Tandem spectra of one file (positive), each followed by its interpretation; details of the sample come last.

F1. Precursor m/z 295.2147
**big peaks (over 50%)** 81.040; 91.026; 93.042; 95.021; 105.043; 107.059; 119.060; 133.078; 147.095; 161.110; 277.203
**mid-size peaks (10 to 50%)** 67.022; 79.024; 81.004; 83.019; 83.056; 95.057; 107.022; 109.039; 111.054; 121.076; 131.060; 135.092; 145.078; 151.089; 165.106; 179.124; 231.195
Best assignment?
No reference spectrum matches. Formula: undetermined. Precursor loses H2O to 277.203. Small ions: 135.092 C8H11N2+, 131.060 C8H7N2+, 121.076 C7H9N2+, 119.060 C7H7N2+. RT 5.2 min.

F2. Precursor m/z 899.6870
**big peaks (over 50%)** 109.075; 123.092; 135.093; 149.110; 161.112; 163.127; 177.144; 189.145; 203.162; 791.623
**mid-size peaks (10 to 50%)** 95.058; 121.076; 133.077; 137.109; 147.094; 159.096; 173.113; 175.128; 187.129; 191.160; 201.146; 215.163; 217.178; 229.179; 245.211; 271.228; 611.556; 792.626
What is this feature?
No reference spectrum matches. Formula: undetermined. Small ions: 123.092 C7H11N2+, 121.076 C7H9N2+. RT 5.1 min.

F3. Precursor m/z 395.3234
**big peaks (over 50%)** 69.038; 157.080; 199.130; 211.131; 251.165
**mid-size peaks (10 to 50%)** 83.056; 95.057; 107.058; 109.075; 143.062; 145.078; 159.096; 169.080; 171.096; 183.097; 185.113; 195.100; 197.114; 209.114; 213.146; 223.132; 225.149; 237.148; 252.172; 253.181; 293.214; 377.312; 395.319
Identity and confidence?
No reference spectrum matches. Formula: undetermined. Precursor loses H2O to 377.312. RT 5.9 min.

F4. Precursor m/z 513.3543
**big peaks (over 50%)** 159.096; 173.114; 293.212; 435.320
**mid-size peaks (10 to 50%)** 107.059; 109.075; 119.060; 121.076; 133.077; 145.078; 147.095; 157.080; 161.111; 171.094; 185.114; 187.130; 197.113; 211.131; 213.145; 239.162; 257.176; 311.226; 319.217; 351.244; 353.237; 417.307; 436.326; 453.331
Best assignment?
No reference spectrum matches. Formula: undetermined. Precursor loses C2H4O2 to 453.331. Small ions: 121.076 C7H9N2+, 119.060 C7H7N2+. RT 5.4 min.

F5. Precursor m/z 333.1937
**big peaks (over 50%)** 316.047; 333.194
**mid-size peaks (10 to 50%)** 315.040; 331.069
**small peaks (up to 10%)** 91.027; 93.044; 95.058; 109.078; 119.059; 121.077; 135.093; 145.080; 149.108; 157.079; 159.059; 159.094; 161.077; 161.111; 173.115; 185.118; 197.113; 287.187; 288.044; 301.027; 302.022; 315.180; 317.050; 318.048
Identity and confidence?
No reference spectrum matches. Formula: undetermined. Small ions: 149.108 C9H13N2+. RT 4.3 min.

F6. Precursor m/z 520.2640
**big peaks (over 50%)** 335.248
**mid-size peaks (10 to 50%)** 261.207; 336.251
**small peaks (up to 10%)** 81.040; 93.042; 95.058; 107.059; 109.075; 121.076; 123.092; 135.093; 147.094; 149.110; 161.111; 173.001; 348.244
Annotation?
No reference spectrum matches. Formula: undetermined. Small ions: 123.092 C7H11N2+, 121.076 C7H9N2+. RT 4.6 min.

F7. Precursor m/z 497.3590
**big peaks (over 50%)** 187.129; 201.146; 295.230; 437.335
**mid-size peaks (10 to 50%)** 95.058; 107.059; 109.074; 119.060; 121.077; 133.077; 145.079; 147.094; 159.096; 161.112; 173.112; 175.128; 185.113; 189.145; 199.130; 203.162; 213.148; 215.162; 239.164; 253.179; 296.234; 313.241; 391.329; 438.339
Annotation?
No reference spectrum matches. Formula: undetermined. Precursor loses C2H4O2 to 437.335. Small ions: 119.060 C7H7N2+. RT 5.6 min.

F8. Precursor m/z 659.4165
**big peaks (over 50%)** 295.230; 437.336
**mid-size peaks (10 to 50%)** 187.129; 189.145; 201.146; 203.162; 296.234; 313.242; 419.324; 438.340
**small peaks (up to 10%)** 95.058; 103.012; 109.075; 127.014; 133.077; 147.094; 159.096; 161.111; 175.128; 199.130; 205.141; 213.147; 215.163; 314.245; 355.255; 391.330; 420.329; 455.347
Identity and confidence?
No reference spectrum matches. Formula: undetermined. RT 5.5 min.

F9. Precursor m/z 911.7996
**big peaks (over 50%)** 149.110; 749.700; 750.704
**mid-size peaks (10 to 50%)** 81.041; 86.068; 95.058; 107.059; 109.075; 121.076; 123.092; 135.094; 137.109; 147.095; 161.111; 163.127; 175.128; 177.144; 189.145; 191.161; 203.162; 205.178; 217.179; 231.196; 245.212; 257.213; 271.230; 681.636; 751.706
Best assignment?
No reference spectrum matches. Formula: undetermined. Small ions: 123.092 C7H11N2+, 121.076 C7H9N2+, 109.075 C6H9N2+. RT 5.0 min.

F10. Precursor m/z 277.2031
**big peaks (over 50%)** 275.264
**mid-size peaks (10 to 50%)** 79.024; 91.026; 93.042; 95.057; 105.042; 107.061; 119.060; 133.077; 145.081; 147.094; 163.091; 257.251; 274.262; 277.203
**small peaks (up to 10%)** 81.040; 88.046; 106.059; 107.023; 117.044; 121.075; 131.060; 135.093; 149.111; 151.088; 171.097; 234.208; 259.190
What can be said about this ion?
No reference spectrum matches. Formula: undetermined. Small ions: 131.060 C8H7N2+, 119.060 C7H7N2+, 117.044 C7H5N2+, 107.061 C6H7N2+. RT 4.2 min.

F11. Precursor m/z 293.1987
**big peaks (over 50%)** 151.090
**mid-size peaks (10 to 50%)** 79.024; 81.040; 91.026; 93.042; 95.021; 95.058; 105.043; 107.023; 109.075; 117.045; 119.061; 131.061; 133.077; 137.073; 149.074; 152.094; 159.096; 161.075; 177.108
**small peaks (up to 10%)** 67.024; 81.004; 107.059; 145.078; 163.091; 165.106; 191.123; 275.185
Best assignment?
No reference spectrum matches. Formula: undetermined. Small ions: 119.061 C7H7N2+, 117.045 C7H5N2+. RT 4.3 min.

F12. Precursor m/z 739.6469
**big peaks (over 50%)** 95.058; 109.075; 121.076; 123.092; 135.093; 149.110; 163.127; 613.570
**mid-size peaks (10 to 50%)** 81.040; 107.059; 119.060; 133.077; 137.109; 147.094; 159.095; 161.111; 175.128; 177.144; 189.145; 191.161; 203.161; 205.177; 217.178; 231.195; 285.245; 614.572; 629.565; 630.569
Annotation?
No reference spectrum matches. Formula: undetermined. Small ions: 123.092 C7H11N2+, 121.076 C7H9N2+, 119.060 C7H7N2+. RT 5.2 min.

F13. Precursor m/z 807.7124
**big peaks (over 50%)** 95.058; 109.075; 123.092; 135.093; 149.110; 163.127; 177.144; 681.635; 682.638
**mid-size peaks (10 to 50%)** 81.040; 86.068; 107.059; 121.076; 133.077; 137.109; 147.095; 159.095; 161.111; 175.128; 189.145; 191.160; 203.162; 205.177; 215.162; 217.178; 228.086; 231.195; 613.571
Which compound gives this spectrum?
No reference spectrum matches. Formula: undetermined. Small ions: 123.092 C7H11N2+, 121.076 C7H9N2+. RT 5.6 min.

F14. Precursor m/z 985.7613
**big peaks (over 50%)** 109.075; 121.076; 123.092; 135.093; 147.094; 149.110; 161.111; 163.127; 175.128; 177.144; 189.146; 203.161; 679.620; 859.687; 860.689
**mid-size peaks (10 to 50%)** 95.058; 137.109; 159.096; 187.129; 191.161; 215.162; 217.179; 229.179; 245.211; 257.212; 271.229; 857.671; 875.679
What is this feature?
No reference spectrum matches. Formula: undetermined. Small ions: 123.092 C7H11N2+, 121.076 C7H9N2+. RT 5.1 min.

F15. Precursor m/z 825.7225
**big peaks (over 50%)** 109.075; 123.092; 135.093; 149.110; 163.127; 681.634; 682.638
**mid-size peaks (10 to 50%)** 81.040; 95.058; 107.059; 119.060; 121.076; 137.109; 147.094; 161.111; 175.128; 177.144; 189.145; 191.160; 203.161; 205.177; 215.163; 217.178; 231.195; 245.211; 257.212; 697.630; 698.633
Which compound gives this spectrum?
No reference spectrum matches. Formula: undetermined. Small ions: 123.092 C7H11N2+, 121.076 C7H9N2+, 119.060 C7H7N2+. RT 5.2 min.

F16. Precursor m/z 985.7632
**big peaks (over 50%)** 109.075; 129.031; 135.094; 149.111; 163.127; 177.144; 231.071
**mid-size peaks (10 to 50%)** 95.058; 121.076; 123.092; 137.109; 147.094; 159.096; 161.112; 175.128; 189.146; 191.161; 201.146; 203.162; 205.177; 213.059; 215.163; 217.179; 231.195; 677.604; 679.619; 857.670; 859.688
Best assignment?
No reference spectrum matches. Formula: undetermined. Small ions: 123.092 C7H11N2+, 121.076 C7H9N2+, 109.075 C6H9N2+. RT 4.5 min.

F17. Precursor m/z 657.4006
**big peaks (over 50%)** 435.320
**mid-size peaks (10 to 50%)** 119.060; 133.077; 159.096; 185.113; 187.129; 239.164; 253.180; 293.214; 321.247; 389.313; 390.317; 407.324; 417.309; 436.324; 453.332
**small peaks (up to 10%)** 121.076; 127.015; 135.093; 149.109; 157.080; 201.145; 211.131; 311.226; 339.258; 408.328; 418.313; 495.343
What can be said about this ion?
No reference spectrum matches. Formula: undetermined. Small ions: 121.076 C7H9N2+, 119.060 C7H7N2+. RT 5.3 min.

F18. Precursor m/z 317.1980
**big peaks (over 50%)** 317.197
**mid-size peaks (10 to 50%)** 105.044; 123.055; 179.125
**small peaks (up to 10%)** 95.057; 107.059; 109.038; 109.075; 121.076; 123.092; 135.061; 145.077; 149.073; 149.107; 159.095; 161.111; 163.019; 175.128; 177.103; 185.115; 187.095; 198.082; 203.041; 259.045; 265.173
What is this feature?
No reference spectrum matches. Formula: undetermined. Small ions: 149.107 C9H13N2+, 123.092 C7H11N2+, 121.076 C7H9N2+, 109.075 C6H9N2+, 105.044 C6H5N2+. RT 5.1 min.

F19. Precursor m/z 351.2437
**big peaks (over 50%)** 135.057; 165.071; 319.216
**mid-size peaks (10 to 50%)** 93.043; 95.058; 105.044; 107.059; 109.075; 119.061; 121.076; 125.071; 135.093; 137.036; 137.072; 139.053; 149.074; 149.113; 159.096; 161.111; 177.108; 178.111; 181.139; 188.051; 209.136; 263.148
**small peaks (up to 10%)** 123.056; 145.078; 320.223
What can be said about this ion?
Ion formula probably C23H31N2O+. This scan alone may not settle the call. Some main peaks are unassigned, so the spectrum may be mixed. RT 5.3 min.

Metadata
Sample origin: Gymnopilus sapineus
Acquired on: impact HD
Sample: extract: methanol; material: mushroom fruiting body tissue; setting: wild collected, mushroom festival, rural
Dataset: Mount Pisgah Mushrooms 2019 Samples
Tags: Mushrooms, Mount Pisgah
Repository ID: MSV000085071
